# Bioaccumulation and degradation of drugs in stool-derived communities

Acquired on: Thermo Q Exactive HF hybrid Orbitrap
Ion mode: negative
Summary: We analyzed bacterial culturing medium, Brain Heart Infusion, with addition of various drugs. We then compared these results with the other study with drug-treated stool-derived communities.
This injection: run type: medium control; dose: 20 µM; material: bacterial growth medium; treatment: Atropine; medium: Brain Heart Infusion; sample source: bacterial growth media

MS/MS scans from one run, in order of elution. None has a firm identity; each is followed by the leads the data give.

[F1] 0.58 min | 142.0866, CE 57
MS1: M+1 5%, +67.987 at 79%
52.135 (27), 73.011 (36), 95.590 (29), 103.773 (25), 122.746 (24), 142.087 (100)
Composition C7H12NO2-; not identified further. This scan alone may not settle the call. Much of the strong signal is not assigned to this ion.

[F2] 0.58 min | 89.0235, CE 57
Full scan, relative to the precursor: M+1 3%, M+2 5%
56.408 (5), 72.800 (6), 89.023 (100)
Best ion formula, uncertain: C3H5O3-. Possibly formed in the source.

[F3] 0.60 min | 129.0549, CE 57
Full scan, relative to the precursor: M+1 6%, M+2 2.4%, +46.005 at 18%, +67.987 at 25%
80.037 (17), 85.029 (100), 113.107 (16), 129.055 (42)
Likely formula C6H10O3 ([M-H]-, ion C6H9O3-).
Fragment ions: 85.029: C4H5O2- (C2H4O lost) | 129.055: C6H9O3- (precursor)
Ranked candidates for C6H10O3 [M-H]-: 2-Oxohexanoic acid, CCCCC(=O)C(=O)O: 0.28 | 4-hydroxy-2-methylidenepentanoic acid, C=C(CC(C)O)C(=O)O: 0.04 | 4-methyl-2-oxopentanoic acid, CC(C)CC(=O)C(=O)O: 0.04 | something else: 0.64

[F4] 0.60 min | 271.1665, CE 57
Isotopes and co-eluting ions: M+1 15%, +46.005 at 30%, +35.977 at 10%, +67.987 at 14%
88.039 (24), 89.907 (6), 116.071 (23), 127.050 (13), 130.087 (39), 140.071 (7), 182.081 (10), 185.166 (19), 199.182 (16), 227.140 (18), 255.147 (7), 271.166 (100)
Best ion formula, uncertain: C13H23N2O4-. Likely class: Carboxylic acids and derivatives.
Fragment ions: 88.039: C3H6NO2- (C10H17NO2 lost) | 116.071: C5H10NO2- (C8H13NO2 lost) | 127.050: C5H7N2O2- (C8H16O2 lost) | 130.087: C6H12NO2- (C7H11NO2 lost) | 140.071: C7H10NO2- (C6H13NO2 lost) | 182.081: C9H12NO3- (C4H11NO lost) | 185.166: C10H21N2O- (C3H2O3 lost) | 199.182: C11H23N2O- (C2O3 lost) | 227.140: C11H19N2O3- (C2H4O lost) | 271.166: C13H23N2O4- (precursor)
Ranked candidates for C13H24N2O4 [M-H]-: CC(=O)NC(C(=O)NC(CC(C)C)C(=O)O)C(C)C: 0.07 | CC(=O)NC(CC(C)C)C(=O)NC(C(=O)O)C(C)C: 0.05 | something else: 0.88

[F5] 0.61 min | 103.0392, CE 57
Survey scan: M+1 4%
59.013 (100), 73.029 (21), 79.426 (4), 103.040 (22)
Composition C4H7O3-; not identified further.
Fragment ions: 59.013: C2H3O2- (C2H4O lost) | 73.029: C3H5O2- (CH2O lost) | 103.040: C4H7O3- (precursor)

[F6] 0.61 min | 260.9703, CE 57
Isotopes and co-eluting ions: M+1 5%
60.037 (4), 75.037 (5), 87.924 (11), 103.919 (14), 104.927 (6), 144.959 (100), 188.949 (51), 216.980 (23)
Reads as inorganic or metal-containing ion.

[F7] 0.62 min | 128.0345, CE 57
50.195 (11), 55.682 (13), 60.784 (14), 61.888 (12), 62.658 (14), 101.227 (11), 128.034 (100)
Best ion formula, uncertain: C5H6NO3-. This scan alone may not settle the call.

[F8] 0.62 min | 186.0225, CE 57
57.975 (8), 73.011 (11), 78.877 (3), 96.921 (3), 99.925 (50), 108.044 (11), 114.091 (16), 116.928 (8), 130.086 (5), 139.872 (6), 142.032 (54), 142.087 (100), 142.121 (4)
Best ion formula, uncertain: C7H8NO3S-. Much of the strong signal is not assigned to this ion. The spectrum may be mixed.

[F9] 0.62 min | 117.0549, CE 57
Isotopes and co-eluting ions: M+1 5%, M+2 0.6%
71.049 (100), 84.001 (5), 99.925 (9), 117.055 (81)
Best ion formula, uncertain: C5H9O3-.
Fragment ions: 71.049: C4H7O- (CH2O2 lost) | 117.055: C5H9O3- (precursor)

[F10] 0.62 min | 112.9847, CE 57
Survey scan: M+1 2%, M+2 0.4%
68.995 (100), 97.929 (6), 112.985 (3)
Likely Trifluoroacetic acid, O=C(O)C(F)(F)F (C2HF3O2, [M-H]-). Likely class: Carboxylic acids and derivatives.
Fragment ions: 68.995: CF3- (CO2 lost) | 112.985: C2F3O2- (precursor)
Ranked candidates for C2HF3O2 [M-H]-: Trifluoroacetic acid, O=C(O)C(F)(F)F: 0.82 | something else: 0.18

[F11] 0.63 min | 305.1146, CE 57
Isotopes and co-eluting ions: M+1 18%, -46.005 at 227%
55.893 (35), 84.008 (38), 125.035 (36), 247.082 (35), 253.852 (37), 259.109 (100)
Best ion formula, uncertain: C15H17N2O5-. This scan alone may not settle the call.
Fragment ions: 84.008: C3H2NO2- | 125.035: C5H5N2O2- (C10H12O3 lost) | 259.109: C14H15N2O3- (CH2O2 lost)

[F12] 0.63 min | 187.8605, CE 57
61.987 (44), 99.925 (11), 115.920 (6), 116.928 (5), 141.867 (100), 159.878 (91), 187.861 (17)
Reads as inorganic or metal-containing ion.

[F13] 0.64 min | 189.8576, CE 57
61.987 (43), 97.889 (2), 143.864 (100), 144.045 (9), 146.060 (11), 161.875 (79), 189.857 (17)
Reads as inorganic or metal-containing ion. This scan alone may not settle the call.

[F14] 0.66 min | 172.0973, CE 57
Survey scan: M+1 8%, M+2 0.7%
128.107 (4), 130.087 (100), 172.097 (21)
Tentatively N-acetyl-l-leucine, CC(=O)NC(CC(C)C)C(=O)O or a related isomer (C8H15NO3, [M-H]-). Likely class: Carboxylic acids and derivatives.
Fragment ions: 130.087: C6H12NO2- (C2H2O lost) | 172.097: C8H14NO3- (precursor)
Ranked candidates for C8H15NO3 [M-H]-: N-acetyl-l-leucine, CC(=O)NC(CC(C)C)C(=O)O: 0.52 | N-Acetyl-allo-isoleucine, CCC(C)C(NC(C)=O)C(=O)O: 0.19 | something else: 0.29

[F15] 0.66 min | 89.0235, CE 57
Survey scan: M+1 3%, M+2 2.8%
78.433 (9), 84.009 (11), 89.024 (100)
Composition C3H5O3-; not identified further. This scan alone may not settle the call.
